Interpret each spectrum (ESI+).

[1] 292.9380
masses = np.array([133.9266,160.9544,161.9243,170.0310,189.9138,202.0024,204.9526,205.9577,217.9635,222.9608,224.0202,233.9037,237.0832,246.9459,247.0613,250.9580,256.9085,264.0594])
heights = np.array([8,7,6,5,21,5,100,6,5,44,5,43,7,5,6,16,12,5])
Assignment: Likely inorganic or metal-containing ion. (p = 0.65). Elutes at 2.3 min.

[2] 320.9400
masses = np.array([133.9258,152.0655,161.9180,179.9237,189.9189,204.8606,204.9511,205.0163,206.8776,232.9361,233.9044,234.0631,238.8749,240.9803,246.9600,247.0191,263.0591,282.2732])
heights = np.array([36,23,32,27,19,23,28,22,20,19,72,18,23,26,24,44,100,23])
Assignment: Likely inorganic or metal-containing ion. (p = 0.65). Elutes at 2.3 min.

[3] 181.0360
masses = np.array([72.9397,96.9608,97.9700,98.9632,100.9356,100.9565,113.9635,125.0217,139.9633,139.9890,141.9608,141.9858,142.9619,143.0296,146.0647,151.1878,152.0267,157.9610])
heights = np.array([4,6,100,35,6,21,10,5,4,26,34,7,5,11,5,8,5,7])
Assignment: Likely inorganic or metal-containing ion. (p = 0.80). Elutes at 2.3 min.

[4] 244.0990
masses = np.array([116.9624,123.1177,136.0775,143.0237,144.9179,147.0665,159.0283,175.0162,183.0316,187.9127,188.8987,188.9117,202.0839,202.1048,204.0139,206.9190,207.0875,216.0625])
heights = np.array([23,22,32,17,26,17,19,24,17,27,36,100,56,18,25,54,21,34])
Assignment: No confident formula. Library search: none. Elutes at 2.4 min.

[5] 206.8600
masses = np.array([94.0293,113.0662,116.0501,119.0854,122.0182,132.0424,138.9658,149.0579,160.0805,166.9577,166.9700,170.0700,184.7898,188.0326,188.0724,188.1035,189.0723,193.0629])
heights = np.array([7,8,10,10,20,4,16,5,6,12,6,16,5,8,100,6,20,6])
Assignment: No confident formula. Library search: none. Elutes at 2.4 min.

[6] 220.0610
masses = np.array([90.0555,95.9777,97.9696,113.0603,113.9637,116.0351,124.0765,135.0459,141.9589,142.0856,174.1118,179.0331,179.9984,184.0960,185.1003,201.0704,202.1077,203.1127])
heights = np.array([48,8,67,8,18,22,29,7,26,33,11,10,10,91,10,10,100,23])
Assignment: No confident formula. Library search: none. Elutes at 2.4 min.

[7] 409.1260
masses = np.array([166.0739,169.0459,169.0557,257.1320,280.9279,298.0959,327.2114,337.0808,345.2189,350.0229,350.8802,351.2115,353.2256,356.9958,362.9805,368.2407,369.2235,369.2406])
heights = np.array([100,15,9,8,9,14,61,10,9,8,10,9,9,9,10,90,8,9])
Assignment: Fragment formulas: 257.1320 C12H21N2O2S+, 169.0459 C4H13N2OS2+. Likely formula C19H24N2O4S2 ([M+H]+, ion C19H25N2O4S2+). Much of the strong signal is not assigned to this ion. Elutes at 2.5 min.

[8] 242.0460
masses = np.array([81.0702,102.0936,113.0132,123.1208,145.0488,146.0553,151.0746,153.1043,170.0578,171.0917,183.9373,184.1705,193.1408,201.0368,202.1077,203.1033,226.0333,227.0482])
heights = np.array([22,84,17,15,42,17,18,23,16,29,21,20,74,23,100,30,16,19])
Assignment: No confident formula. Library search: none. Elutes at 2.5 min.

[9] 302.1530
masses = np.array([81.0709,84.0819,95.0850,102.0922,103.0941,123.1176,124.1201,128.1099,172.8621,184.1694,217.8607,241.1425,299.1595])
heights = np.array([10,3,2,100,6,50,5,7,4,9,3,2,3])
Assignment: Small ions: 123.1176 C9H15+, 102.0922 C5H12NO+. Ranked ion formulas (unconfirmed): C14H25NO4P+ (score 0.18, explains 47%). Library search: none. Elutes at 2.5 min.

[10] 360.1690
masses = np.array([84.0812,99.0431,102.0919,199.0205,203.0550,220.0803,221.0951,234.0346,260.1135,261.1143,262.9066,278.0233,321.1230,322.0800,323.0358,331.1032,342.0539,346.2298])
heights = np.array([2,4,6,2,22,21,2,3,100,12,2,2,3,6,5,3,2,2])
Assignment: Small ions: 102.0919 C5H12NO+. Ranked ion formulas (unconfirmed): C20H21F3N3+ (score 0.11, explains 50%). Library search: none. Elutes at 2.6 min.

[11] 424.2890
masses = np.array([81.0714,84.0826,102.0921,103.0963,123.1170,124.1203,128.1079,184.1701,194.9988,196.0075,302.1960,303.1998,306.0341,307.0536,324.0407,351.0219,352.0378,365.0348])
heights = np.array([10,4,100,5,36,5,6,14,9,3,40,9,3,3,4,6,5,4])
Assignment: Small ions: 128.1079 C7H14NO+, 123.1170 C9H15+, 102.0921 C5H12NO+. No confident formula. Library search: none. Elutes at 2.6 min.

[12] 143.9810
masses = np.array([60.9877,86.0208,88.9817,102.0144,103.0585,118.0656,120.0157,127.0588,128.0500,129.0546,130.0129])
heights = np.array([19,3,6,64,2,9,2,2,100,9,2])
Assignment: No confident formula. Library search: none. Elutes at 2.6 min.

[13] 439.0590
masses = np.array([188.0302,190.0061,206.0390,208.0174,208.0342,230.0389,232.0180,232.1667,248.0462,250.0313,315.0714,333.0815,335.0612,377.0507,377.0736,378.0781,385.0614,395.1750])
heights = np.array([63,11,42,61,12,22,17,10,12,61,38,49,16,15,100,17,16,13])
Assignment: Ranked ion formulas (unconfirmed): C19H14F3N2O5S+ (score 0.45, explains 89%). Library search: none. Elutes at 2.6 min.

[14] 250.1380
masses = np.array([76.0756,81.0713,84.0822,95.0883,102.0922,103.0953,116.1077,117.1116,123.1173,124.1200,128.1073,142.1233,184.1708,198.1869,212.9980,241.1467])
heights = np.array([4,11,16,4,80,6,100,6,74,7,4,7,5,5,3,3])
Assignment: Small ions: 123.1173 C9H15+. No confident formula. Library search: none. Elutes at 2.7 min.

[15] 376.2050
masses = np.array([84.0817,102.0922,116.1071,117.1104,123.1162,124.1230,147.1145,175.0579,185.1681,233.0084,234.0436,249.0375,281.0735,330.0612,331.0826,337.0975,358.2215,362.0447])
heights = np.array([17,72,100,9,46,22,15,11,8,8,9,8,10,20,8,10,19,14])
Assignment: Small ions: 116.1071 C6H14NO+, 102.0922 C5H12NO+, 84.0817 C5H10N+. No confident formula. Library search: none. Elutes at 2.8 min.

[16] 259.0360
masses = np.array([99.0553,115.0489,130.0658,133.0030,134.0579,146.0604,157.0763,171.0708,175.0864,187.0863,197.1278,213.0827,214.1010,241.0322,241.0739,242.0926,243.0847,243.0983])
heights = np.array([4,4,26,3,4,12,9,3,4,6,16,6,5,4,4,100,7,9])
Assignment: No confident formula. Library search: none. Elutes at 2.8 min.

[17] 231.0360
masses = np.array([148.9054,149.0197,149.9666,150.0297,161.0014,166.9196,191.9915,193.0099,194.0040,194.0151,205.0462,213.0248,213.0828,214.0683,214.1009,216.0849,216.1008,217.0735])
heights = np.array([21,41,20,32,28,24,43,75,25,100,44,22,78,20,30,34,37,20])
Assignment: Neutral losses: H2O to 213.0248. No confident formula. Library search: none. Elutes at 2.8 min.

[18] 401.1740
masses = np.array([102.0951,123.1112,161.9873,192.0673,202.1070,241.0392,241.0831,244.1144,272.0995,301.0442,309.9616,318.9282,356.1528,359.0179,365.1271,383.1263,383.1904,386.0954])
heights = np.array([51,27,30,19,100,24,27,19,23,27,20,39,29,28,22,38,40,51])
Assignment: Neutral losses: CH3NO to 356.1528. No confident formula. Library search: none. Elutes at 2.8 min.

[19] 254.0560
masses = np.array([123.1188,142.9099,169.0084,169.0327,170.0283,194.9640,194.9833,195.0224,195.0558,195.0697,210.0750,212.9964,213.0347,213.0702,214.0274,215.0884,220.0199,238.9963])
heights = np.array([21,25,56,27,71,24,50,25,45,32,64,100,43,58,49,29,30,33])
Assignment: Neutral losses: C3H9N to 194.9833. No confident formula. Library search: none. Elutes at 2.8 min.

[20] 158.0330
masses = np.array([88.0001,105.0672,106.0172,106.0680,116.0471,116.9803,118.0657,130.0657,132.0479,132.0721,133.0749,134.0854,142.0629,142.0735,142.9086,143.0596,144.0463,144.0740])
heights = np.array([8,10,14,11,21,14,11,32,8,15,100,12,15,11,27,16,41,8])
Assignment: No confident formula. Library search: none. Elutes at 2.9 min.

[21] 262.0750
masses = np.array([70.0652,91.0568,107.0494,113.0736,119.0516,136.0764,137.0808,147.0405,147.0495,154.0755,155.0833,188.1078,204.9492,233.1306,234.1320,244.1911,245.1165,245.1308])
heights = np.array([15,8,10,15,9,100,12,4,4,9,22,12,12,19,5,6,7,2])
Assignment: Small ions: 136.0764 C8H10NO+, 107.0494 C7H7O+, 70.0652 C4H8N+. No confident formula. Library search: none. Elutes at 2.9 min.

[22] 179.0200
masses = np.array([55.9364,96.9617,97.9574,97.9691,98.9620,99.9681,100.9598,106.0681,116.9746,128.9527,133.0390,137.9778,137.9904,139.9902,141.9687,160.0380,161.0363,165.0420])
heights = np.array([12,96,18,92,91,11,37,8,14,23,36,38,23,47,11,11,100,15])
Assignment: Likely inorganic or metal-containing ion. This scan alone may not settle the call. (p = 0.78). Elutes at 2.9 min.

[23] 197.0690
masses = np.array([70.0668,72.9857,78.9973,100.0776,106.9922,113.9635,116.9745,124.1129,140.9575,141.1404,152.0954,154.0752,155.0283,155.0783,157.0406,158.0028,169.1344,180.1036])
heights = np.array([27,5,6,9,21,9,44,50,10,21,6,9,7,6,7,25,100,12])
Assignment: No confident formula. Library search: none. Elutes at 2.9 min.

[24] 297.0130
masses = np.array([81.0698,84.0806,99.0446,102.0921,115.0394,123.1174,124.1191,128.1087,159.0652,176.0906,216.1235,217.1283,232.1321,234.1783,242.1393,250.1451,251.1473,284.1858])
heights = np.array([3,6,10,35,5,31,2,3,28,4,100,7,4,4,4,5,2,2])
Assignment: Small ions: 115.0394 C5H7O3+, 84.0806 C5H10N+. No confident formula. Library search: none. Elutes at 3.0 min.

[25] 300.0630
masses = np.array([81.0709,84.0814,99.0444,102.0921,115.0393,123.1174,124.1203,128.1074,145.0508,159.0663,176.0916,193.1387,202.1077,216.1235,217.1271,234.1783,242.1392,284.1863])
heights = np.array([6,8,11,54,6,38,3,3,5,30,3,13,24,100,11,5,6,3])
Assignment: Small ions: 102.0921 C5H12NO+, 99.0444 C5H7O2+, 84.0814 C5H10N+. No confident formula. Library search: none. Elutes at 3.0 min.

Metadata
Organism: Lecanicillium psalliotae
Mass spectrometer: Xevo TQ MS
Sample: medium: white rice; strain: H35
Study: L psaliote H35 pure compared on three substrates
